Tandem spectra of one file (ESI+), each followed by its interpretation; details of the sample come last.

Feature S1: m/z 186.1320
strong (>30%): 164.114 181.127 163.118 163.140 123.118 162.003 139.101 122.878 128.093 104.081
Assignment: By mass alone: 123.118 C9H15+, 104.081 C3H10N3O+. Eluted at 220 s.

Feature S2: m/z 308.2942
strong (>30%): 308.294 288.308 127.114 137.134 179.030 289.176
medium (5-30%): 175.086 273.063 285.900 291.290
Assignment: Ion formula probably C20H38NO+. Possibly formed in the source. Much of the strong signal is not assigned to this ion. Eluted at 333 s.

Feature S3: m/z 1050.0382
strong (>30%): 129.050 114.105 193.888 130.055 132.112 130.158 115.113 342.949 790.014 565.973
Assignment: By mass alone: 132.112 C5H14N3O+, 130.158 C8H20N+. Eluted at 69 s.

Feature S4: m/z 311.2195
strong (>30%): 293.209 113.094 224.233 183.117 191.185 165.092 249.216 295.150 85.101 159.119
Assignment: Neutral losses: H2O to 293.209. By mass alone: 85.101 C6H13+. Eluted at 349 s.

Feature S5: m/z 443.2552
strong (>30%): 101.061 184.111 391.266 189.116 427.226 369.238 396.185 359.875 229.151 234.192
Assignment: By mass alone: 101.061 C5H9O2+. Eluted at 280 s.

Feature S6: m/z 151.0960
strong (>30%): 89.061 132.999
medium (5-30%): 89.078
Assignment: Ion formula C6H15O4+; adduct and structure open. A better scan would help confirm this. Much of the strong signal is not assigned to this ion. Eluted at 101 s.

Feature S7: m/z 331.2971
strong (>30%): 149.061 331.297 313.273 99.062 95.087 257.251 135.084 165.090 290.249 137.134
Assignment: By mass alone: 95.087 C7H11+. Eluted at 440 s.

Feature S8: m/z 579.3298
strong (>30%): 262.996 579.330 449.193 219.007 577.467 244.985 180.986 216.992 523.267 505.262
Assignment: Neutral losses: C4H8 to 523.267. Eluted at 462 s.

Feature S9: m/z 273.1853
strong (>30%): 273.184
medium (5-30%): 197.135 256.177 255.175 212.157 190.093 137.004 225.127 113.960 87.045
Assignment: Ion formula probably C18H25O2+. Eluted at 387 s.

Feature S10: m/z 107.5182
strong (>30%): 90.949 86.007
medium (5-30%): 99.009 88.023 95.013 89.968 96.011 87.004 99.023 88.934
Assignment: Unknown. Eluted at 601 s.

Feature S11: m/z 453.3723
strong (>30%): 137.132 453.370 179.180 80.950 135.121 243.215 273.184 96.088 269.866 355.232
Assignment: Ion formula probably C31H49O2+. Much of the strong signal is not assigned to this ion. Eluted at 559 s.

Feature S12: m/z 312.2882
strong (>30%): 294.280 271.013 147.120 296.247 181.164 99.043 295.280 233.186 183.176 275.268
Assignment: Ion formula probably C19H38NO2+. Much of the strong signal is not assigned to this ion. Eluted at 316 s.

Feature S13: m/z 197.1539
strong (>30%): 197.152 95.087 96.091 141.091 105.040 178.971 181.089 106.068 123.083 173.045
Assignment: Ion formula probably C12H21O2+. Much of the strong signal is not assigned to this ion. Eluted at 46 s.

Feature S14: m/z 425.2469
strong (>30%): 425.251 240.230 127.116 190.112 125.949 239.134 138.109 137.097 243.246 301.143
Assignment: By mass alone: 137.097 C9H13O+. Eluted at 283 s.

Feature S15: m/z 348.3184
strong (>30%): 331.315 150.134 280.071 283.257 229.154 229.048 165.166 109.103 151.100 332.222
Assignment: Ion formula probably C20H43O4+. What was isolated is the M+1 isotope of that ion. Eluted at 442 s.

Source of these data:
Sample origin: Homo sapiens
MS platform: maXis
Study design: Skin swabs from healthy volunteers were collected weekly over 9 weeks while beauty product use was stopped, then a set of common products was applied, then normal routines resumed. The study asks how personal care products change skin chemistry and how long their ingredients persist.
Treatment: common beauty products applied
Clinical group: healthy
Method: C18 positive ESI, maXis Q-TOF
Material: skin swab, Foot
Time: week 5.5
Study: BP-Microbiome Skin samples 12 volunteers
